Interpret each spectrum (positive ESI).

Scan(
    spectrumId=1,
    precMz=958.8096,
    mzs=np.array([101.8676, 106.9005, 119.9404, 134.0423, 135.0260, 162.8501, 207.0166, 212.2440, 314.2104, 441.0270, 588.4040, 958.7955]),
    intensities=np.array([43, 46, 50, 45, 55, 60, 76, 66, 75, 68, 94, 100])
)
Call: Best ion formula, uncertain: C59H108NO8+. A better scan would help confirm this. Elutes at 10.2 min. CE 35.

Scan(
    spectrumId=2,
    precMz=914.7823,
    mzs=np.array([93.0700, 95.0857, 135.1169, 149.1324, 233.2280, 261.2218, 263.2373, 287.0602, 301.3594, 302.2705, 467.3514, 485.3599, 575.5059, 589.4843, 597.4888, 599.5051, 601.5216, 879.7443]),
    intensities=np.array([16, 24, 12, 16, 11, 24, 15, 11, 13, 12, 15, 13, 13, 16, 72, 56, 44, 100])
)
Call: Likely formula C57H100O7 ([M+NH4]+, ion C57H104NO7+). Elutes at 10.2 min. CE 35.
Assigned peaks: 93.0700 C7H9+; 95.0857 C7H11+; 135.1169 C10H15+; 149.1324 C11H17+; 261.2218 C18H29O+; 263.2373 C18H31O+; 467.3514 C31H47O3+; 575.5059 C37H67O4+; 589.4843 C37H65O5+; 597.4888 C39H65O4+; 599.5051 C39H67O4+; 601.5216 C39H69O4+; 879.7443 C57H99O6+ loss of H2O + NH3

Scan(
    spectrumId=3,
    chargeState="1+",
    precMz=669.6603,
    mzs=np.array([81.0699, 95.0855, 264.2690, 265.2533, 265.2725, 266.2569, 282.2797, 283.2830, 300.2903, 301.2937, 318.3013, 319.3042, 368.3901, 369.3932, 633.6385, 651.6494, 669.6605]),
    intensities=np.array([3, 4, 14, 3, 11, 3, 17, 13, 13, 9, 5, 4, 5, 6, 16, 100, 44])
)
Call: Best ion formula, uncertain: C42H86NO4+. What was isolated is the M+1 isotope of that ion. Elutes at 10.2 min. CE 35.

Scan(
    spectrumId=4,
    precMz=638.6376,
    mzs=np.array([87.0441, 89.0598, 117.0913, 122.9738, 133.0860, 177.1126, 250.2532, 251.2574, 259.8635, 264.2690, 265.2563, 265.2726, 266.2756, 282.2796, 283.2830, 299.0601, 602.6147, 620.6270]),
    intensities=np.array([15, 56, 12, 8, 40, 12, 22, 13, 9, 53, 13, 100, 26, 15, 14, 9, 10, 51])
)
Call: Ion formula C41H82NO3+; adduct and structure open. What was isolated is the M+2 isotope of that ion. The spectrum may be mixed. Elutes at 10.2 min. CE 35.

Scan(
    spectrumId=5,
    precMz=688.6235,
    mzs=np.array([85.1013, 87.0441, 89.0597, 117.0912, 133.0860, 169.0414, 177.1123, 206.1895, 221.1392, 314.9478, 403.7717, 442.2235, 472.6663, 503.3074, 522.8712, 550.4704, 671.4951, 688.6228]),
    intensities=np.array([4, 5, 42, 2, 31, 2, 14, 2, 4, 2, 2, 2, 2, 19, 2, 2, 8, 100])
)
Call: A weak lead: Cer 42:1;O3, C42H83NO4, [M+Na]+. Another ion of the same compound would help confirm this. The spectrum may be mixed. Elutes at 10.2 min. CE 35.
Assigned peaks: 85.1013 C6H13+; 87.0441 C4H7O2+; 117.0912 C6H13O2+; 206.1895 C14H24N+; 688.6228 precursor

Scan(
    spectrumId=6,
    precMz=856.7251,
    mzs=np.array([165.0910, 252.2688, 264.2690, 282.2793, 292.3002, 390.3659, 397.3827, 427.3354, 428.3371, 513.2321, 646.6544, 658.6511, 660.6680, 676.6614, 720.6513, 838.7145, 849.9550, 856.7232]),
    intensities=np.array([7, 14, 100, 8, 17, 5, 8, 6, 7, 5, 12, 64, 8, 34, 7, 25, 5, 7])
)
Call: Likely formula C50H97NO9 ([M+H]+, ion C50H98NO9+). Elutes at 10.2 min. CE 35.
Assigned peaks: 165.0910 C10H13O2+; 252.2688 C17H34N+; 264.2690 C18H34N+; 282.2793 C18H36NO+; 292.3002 C20H38N+; 397.3827 C29H49+; 427.3354 C32H43+; 428.3371 C24H46NO5+; 658.6511 C44H84NO2+ loss of C6H14O7; 660.6680 C44H86NO2+ loss of C6H12O7; 676.6614 C44H86NO3+ loss of C6H12O6; 720.6513 C45H86NO5+ loss of C5H12O4; 838.7145 C50H96NO8+ loss of H2O; 856.7232 precursor

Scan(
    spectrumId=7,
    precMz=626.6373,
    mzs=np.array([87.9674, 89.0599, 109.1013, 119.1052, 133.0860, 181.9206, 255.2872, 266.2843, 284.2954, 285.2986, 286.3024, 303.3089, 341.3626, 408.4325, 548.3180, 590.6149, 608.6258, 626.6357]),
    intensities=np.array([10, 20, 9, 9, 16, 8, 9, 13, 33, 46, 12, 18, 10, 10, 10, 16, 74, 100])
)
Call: Best ion formula, uncertain: C40H82NO3+. What was isolated is the M+2 isotope of that ion. Elutes at 10.3 min. CE 35.

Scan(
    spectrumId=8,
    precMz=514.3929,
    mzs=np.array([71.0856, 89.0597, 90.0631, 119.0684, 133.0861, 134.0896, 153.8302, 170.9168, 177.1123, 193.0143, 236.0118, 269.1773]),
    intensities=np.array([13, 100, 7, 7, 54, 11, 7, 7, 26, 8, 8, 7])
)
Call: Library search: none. No confident formula. Fragments with one fitting formula: 89.0597 C4H9O2+, 71.0856 C5H11+. Possible markers: 89.0597 (polyethylene glycol unit). The spectrum may be mixed. Elutes at 10.3 min. CE 35.

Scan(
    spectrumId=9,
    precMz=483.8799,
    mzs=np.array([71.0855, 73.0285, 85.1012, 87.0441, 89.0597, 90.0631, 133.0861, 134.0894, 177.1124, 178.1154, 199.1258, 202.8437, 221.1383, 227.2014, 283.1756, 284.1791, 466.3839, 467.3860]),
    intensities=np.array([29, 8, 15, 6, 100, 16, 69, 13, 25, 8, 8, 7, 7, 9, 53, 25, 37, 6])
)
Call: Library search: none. No confident formula. Fragments with one fitting formula: 89.0597 C4H9O2+, 87.0441 C4H7O2+, 85.1012 C6H13+, 73.0285 C3H5O2+, 71.0855 C5H11+. Possible markers: 89.0597 (polyethylene glycol unit). The spectrum may be mixed. Elutes at 10.3 min. CE 35.

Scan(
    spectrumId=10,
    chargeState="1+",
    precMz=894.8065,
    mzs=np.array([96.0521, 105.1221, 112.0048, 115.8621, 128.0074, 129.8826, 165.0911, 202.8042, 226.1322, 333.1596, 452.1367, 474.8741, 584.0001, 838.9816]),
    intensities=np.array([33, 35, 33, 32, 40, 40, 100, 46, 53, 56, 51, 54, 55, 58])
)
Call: Best ion formula, uncertain: C55H106NO7+. What was isolated is the M+2 isotope of that ion. Elutes at 10.3 min. CE 35.

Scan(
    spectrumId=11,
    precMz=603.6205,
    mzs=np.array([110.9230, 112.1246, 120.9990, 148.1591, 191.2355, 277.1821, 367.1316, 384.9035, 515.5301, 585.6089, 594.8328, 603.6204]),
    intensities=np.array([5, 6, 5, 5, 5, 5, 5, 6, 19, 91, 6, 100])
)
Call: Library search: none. Formula candidates: C40H79N2O+ 0.88. The first would be C40H78N2O as [M+H]+. Assuming C40H79N2O+: fragment formulas: 585.6089 C40H77N2+, 515.5301 C35H67N2+. Precursor loses H2O to 585.6089. Elutes at 10.3 min. CE 35.

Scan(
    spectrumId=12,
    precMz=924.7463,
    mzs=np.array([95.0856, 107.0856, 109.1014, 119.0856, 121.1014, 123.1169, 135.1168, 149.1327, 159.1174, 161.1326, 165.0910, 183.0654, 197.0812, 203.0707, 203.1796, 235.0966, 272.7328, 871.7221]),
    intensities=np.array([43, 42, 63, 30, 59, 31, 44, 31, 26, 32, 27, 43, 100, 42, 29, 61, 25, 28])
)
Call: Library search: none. No confident formula. Fragments with one fitting formula: 161.1326 C12H17+, 159.1174 C12H15+, 149.1327 C11H17+, 135.1168 C10H15+, 123.1169 C9H15+, 121.1014 C9H13+, 119.0856 C9H11+, 109.1014 C8H13+, 107.0856 C8H11+, 95.0856 C7H11+. Elutes at 10.3 min. CE 35.

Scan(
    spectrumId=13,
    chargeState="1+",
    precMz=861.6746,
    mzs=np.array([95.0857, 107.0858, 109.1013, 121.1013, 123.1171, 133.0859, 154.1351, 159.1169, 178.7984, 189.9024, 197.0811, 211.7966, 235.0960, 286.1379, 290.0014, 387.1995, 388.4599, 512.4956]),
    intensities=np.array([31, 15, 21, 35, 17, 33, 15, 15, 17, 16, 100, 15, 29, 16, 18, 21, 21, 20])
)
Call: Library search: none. No confident formula. Fragments with one fitting formula: 159.1169 C12H15+, 123.1171 C9H15+, 121.1013 C9H13+, 109.1013 C8H13+, 107.0858 C8H11+, 95.0857 C7H11+. Elutes at 10.3 min. CE 35.

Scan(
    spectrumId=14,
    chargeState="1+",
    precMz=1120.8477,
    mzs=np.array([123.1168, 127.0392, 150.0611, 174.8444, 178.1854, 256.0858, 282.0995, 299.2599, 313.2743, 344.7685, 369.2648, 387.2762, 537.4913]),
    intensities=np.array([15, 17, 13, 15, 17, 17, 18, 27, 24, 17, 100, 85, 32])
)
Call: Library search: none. No confident formula. Fragments with one fitting formula: 127.0392 C6H7O3+, 123.1168 C9H15+. Elutes at 10.3 min. CE 35.

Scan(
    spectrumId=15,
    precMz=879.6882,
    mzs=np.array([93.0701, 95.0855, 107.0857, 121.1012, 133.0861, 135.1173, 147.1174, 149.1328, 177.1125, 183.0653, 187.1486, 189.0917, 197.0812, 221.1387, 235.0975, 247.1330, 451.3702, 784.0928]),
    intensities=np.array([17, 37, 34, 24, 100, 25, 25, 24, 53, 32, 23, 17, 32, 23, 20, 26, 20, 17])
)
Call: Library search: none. No confident formula. Fragments with one fitting formula: 149.1328 C11H17+, 147.1174 C11H15+, 135.1173 C10H15+, 121.1012 C9H13+, 107.0857 C8H11+, 95.0855 C7H11+, 93.0701 C7H9+. The spectrum may be mixed. Elutes at 10.3 min. CE 35.

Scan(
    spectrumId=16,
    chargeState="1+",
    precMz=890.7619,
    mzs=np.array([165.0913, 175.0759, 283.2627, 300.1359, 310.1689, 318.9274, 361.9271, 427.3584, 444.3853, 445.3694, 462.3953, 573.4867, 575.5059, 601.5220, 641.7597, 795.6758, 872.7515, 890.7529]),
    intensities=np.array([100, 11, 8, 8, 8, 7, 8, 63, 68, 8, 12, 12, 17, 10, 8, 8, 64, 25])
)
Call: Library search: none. No confident formula. Precursor loses H2O to 872.7515. Fragments with one fitting formula: 165.0913 C10H13O2+. Elutes at 10.3 min. CE 35.

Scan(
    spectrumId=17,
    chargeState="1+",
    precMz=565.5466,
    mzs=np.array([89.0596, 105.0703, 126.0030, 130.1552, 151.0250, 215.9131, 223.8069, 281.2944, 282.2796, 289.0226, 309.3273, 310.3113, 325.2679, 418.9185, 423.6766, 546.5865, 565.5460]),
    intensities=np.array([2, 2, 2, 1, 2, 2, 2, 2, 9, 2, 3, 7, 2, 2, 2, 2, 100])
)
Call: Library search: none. No confident formula. Fragments with one fitting formula: 105.0703 C8H9+, 89.0596 C4H9O2+. Possible markers: 89.0596 (polyethylene glycol unit). Elutes at 10.4 min. CE 35.

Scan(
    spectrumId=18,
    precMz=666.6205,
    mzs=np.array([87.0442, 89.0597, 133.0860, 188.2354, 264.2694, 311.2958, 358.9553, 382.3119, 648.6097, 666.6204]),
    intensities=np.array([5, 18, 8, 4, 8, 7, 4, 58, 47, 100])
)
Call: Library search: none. No confident formula. Precursor loses H2O to 648.6097. Fragments with one fitting formula: 89.0597 C4H9O2+, 87.0442 C4H7O2+. Possible markers: 89.0597 (polyethylene glycol unit). The spectrum may be mixed. Elutes at 10.4 min. CE 35.

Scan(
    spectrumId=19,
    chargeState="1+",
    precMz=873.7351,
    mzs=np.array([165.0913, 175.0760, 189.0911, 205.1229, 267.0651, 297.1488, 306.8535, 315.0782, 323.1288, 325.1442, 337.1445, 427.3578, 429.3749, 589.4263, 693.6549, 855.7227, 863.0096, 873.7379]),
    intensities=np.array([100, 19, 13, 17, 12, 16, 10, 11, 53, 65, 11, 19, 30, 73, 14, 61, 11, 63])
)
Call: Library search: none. No confident formula. Precursor loses H2O to 855.7227. Fragments with one fitting formula: 165.0913 C10H13O2+. Elutes at 10.4 min. CE 35.

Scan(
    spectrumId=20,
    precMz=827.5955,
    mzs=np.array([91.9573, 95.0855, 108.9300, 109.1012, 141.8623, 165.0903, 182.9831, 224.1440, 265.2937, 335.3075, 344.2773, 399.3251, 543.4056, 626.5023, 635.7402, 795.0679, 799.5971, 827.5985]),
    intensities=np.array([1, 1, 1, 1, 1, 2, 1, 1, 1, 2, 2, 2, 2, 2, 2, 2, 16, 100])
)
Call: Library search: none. No confident formula. Fragments with one fitting formula: 109.1012 C8H13+, 95.0855 C7H11+. Elutes at 10.4 min. CE 35.

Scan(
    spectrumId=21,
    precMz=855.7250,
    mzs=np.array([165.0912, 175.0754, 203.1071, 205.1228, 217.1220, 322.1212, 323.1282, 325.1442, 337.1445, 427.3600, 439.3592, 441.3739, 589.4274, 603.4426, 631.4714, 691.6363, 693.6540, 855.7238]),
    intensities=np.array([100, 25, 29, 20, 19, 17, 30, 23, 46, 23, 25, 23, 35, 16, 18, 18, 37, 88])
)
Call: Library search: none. No confident formula. Fragments with one fitting formula: 165.0912 C10H13O2+. Elutes at 10.4 min. CE 35.

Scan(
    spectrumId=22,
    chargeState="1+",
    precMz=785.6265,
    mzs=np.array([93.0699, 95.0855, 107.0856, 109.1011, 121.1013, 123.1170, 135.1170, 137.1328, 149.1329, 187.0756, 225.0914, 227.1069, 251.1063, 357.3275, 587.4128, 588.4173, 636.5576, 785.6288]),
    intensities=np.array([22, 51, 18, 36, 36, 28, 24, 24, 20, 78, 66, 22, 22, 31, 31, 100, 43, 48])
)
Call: Likely formula C56H80O2 ([M+H]+, ion C56H81O2+). A better scan would help confirm this. Elutes at 10.4 min. CE 35.
Ranked candidates for C56H80O2 [M+H]+: menaquinone-9, CC(C)=CCCC(C)=CCCC(C)=CCCC(C)=CCCC(C)=CCCC(C)=CCCC(C)=CCCC(C)=CCCC(C)=CCC1=C(C)C(=O)c2ccccc2C1=O 0.36; other 0.64
Assigned peaks: 93.0699 C7H9+; 95.0855 C7H11+; 107.0856 C8H11+; 109.1011 C8H13+; 121.1013 C9H13+; 123.1170 C9H15+; 135.1170 C10H15+; 137.1328 C10H17+; 149.1329 C11H17+; 187.0756 C12H11O2+; 225.0914 C15H13O2+; 227.1069 C15H15O2+; 251.1063 C17H15O2+; 785.6288 precursor

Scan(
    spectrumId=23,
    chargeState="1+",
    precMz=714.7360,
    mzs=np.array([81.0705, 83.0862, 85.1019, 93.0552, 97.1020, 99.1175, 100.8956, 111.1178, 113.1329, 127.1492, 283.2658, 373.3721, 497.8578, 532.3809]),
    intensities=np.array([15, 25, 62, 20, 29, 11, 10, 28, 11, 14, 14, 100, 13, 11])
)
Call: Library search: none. No confident formula. Fragments with one fitting formula: 113.1329 C8H17+, 99.1175 C7H15+, 93.0552 C3H9O3+, 83.0862 C6H11+, 81.0705 C6H9+. Elutes at 10.4 min. CE 35.

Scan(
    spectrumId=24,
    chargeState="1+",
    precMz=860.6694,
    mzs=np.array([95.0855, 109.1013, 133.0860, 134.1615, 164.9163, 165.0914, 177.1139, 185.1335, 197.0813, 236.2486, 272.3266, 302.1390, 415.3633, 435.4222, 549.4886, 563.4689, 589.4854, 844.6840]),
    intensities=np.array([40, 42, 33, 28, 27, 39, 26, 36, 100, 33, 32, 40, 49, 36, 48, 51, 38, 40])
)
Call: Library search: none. No confident formula. Fragments with one fitting formula: 165.0914 C10H13O2+, 109.1013 C8H13+, 95.0855 C7H11+. Elutes at 10.4 min. CE 35.

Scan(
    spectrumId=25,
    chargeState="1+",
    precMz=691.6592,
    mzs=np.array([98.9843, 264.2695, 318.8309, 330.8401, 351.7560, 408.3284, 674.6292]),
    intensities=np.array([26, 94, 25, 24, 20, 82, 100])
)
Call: Likely inorganic or metal-containing ion. Elutes at 10.4 min. CE 35.

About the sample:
Organism or sample type: Homo sapiens
Instrument: Obitrap ID-X Tribrid
Material: tibial bone
Method: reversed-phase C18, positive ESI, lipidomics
Clinical group: deceased body donor
Time: 219 days post-mortem
Decomposition stage: Skeletonised
Dataset: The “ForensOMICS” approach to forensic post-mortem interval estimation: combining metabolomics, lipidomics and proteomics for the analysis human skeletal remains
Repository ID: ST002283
